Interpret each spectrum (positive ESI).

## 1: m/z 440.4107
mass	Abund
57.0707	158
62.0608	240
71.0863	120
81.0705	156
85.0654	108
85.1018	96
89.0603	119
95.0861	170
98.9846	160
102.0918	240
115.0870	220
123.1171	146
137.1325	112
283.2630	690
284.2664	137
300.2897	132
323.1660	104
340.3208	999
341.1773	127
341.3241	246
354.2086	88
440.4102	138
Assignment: Low-mass fragments fit 115.0870 C5H11N2O+, 102.0918 C5H12NO+, 95.0861 C7H11+, 81.0705 C6H9+, 62.0608 C2H8NO+. RT = 33.9 min

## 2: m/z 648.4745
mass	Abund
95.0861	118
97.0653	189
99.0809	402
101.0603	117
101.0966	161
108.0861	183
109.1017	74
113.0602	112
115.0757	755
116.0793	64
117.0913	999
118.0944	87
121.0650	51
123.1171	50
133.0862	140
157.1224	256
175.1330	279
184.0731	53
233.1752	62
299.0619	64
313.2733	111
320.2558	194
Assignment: Low-mass fragments fit 117.0913 C6H13O2+, 115.0757 C6H11O2+, 101.0966 C6H13O+, 99.0809 C6H11O+, 97.0653 C6H9O+. RT = 33.9 min

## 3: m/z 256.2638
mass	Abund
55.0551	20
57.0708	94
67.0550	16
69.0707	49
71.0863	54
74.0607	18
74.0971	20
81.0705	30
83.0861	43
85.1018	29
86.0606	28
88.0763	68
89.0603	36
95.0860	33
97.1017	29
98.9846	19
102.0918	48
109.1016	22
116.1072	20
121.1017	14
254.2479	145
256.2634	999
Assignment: Low-mass fragments fit 102.0918 C5H12NO+, 88.0763 C4H10NO+, 83.0861 C6H11+, 71.0863 C5H11+, 69.0707 C5H9+. RT = 33.9 min

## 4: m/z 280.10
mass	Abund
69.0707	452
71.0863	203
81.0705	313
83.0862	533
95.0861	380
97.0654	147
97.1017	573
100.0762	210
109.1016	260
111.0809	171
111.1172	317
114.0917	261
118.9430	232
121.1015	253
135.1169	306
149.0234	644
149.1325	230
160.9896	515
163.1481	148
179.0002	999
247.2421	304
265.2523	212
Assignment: Low-mass fragments fit 111.1172 C8H15+, 97.1017 C7H13+, 95.0861 C7H11+, 83.0862 C6H11+, 69.0707 C5H9+. RT = 33.9 min

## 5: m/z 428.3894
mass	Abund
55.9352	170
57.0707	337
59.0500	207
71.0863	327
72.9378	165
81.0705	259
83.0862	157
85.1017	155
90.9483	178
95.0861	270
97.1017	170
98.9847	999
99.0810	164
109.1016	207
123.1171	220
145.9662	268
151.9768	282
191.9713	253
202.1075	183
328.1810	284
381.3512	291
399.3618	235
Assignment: Low-mass fragments fit 123.1171 C9H15+, 109.1016 C8H13+, 95.0861 C7H11+, 81.0705 C6H9+, 71.0863 C5H11+. RT = 33.9 min

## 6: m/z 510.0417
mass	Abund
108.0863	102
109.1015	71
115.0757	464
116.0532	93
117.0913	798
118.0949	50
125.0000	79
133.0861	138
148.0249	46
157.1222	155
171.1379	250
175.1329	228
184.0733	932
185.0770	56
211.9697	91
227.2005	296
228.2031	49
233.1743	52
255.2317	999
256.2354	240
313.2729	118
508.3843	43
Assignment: Low-mass fragments fit 117.0913 C6H13O2+, 115.0757 C6H11O2+, 109.1015 C8H13+. RT = 33.9 min

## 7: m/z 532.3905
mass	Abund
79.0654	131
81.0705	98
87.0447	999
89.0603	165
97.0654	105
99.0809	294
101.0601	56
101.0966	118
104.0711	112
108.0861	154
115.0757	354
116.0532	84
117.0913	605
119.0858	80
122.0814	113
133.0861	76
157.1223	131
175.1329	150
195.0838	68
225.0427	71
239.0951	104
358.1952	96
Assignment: Low-mass fragments fit 117.0913 C6H13O2+, 115.0757 C6H11O2+, 99.0809 C6H11O+, 89.0603 C4H9O2+, 87.0447 C4H7O2+. Often a marker: 89.0603 (polyethylene glycol unit); isomers are possible. RT = 33.9 min

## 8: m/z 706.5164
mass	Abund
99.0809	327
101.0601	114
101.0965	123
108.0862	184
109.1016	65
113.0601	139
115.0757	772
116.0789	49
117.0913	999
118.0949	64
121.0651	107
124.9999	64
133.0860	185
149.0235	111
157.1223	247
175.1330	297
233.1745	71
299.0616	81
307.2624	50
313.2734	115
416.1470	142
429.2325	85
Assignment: Low-mass fragments fit 117.0913 C6H13O2+, 115.0757 C6H11O2+, 113.0601 C6H9O2+, 101.0965 C6H13O+, 99.0809 C6H11O+. RT = 33.9 min

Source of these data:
Species: Theonella swinhoei
Acquired on: Q Exactive
Study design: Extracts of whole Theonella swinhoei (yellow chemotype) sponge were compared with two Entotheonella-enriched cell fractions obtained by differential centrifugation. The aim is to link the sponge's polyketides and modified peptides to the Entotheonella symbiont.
Strain: yellow chemotype
Material: whole sponge
Study: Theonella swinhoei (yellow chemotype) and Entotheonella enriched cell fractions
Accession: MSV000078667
